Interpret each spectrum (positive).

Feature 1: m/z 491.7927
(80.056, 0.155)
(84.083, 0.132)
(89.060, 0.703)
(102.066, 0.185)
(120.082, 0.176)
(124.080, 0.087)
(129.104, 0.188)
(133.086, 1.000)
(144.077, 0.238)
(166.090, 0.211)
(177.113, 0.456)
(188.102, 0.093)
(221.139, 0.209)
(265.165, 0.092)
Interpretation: Low-mass fragments fit 144.077 C5H10N3O2+, 102.066 C3H8N3O+, 89.060 C4H9O2+. Often a marker: 89.060 (polyethylene glycol unit); isomers are possible. tR 233 s.

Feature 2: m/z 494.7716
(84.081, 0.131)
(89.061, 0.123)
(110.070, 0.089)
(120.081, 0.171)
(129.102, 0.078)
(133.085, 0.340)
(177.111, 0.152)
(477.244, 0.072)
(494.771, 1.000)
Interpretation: Low-mass fragments fit 129.102 C6H13N2O+, 120.081 C8H10N+, 84.081 C5H10N+. Often a marker: 120.081 (phenylalanine immonium), 84.081 (lysine or pipecolate immonium); isomers are possible. tR 234 s.

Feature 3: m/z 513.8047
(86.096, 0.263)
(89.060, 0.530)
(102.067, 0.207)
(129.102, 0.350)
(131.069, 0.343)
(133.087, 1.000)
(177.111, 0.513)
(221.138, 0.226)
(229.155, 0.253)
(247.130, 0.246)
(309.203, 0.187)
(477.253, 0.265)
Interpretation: Low-mass fragments fit 133.087 C6H13O3+, 129.102 C6H13N2O+, 89.060 C4H9O2+, 86.096 C5H12N+. Often a marker: 133.087 (polyethylene glycol unit), 89.060 (polyethylene glycol unit), 86.096 (leucine or isoleucine immonium); isomers are possible. tR 236 s.

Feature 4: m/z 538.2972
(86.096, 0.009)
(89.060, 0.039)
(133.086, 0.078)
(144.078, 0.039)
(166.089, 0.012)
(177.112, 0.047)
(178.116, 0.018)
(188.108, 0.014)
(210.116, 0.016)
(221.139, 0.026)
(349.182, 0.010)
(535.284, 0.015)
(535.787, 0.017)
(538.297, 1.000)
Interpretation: Low-mass fragments fit 133.086 C6H13O3+, 89.060 C4H9O2+, 86.096 C5H12N+. Often a marker: 133.086 (polyethylene glycol unit), 89.060 (polyethylene glycol unit); isomers are possible. tR 238 s.

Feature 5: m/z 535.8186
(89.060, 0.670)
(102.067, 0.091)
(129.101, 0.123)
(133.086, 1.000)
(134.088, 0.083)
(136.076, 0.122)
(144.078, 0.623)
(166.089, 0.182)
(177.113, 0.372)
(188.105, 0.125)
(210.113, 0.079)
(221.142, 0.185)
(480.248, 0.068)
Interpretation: Low-mass fragments fit 133.086 C6H13O3+, 102.067 C3H8N3O+, 89.060 C4H9O2+. Often a marker: 133.086 (polyethylene glycol unit), 89.060 (polyethylene glycol unit); isomers are possible. tR 238 s.

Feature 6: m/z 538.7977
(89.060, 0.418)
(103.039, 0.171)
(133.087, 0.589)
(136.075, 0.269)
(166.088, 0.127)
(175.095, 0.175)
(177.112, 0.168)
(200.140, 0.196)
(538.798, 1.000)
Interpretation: Low-mass fragments fit 103.039 C4H7O3+, 89.060 C4H9O2+. Often a marker: 89.060 (polyethylene glycol unit); isomers are possible. tR 240 s.

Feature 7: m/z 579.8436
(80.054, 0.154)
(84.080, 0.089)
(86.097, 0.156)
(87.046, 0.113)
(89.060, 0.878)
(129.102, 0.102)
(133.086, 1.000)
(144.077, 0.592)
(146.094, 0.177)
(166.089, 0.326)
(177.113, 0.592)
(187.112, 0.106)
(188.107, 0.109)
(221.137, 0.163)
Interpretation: Low-mass fragments fit 133.086 C6H13O3+, 89.060 C4H9O2+, 86.097 C5H12N+, 84.080 C5H10N+. Often a marker: 133.086 (polyethylene glycol unit), 89.060 (polyethylene glycol unit), 86.097 (leucine or isoleucine immonium); isomers are possible. tR 243 s.

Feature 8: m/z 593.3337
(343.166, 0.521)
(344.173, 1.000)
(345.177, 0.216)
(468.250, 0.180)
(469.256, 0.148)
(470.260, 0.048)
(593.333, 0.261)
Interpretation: Likely formula C33H44N4O6 ([M+H]+, ion C33H45N4O6+). (p = 0.74). tR 246 s.
Possible structures for C33H44N4O6 [M+H]+ (probability): CCC1=C(C)C(Cc2[nH]c(C=C3N=C(CC4NC(=O)C(C)C4CC)C(C)=C3CCC(=O)O)c(CCC(=O)O)c2C)NC1=O (in silico) 16% | other 84%
Peaks: 343.166 C19H23N2O4+ | 344.173 C19H24N2O4+• | 468.250 C26H34N3O5+ | 469.256 C26H35N3O5+• | 593.333 C33H45N4O6+ precursor

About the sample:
Organism: Homo sapiens
Instrument: maXis
Preparation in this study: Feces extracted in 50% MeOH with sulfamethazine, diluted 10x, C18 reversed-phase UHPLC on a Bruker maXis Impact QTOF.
This injection: extract: 50% methanol; method: C18 RP-UHPLC, Bruker maXis Impact; treatment: with buffer; material: feces; clinical group: HIV infection with opioid and methamphetamine addiction
Project: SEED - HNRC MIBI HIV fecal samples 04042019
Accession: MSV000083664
